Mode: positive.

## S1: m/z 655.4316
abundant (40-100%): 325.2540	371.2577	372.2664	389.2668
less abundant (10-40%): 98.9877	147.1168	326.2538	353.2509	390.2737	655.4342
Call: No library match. No formula scored well. Low-mass fragments fit 147.1168 C11H15+. RT = 5.1 min

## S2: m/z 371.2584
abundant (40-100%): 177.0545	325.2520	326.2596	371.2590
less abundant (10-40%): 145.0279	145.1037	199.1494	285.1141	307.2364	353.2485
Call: The ion is C24H35O3+. May be an in-source fragment. RT = 5.1 min

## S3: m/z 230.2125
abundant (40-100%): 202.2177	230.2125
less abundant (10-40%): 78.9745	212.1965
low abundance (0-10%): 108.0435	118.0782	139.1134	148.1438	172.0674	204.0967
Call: The ion is C13H28NO2+. This scan alone may not settle the call. RT = 5.2 min

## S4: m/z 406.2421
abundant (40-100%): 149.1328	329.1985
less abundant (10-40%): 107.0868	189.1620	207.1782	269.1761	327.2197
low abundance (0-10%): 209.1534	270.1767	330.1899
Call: Best ion formula, uncertain: C19H36NO8+. This scan alone may not settle the call. RT = 5.2 min

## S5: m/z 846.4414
abundant (40-100%): 119.0857 [C9H11+]	415.2112 [C24H31O6+]	437.1927 [C26H29O6+]
less abundant (10-40%): 135.0823	416.2099 [C16H34NO11+]	432.2376 [C24H34NO6+]
low abundance (0-10%): 129.0525	147.0676	281.1385 [C15H21O5+]	438.1991
Call: Best ion formula, uncertain: C48H64NO12+. This ion alone may not settle the call. Estimated probability 0.72. RT = 5.2 min

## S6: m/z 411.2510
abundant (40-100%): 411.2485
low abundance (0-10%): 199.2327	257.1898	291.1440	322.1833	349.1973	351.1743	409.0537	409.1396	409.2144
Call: Best ion formula, uncertain: C24H36NaO4+. This scan alone may not settle the call. RT = 5.1 min

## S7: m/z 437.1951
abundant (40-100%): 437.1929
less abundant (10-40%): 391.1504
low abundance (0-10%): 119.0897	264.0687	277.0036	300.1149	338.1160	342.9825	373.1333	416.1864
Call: Best ion formula, uncertain: C24H30NaO6+. This scan alone may not settle the call. RT = 5.2 min

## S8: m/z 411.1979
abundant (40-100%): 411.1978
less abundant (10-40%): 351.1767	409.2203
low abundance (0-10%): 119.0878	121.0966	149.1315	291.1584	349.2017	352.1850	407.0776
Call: The ion is C19H32NaO8+. This scan alone may not settle the call. RT = 5.2 min

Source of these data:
Sample origin: Homo sapiens
Mass spectrometer: maXis
Study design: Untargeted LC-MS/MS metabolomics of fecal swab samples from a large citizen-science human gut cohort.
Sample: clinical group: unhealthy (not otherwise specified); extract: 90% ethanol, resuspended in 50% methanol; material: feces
Study: AmericanGut3K dataset
Accession: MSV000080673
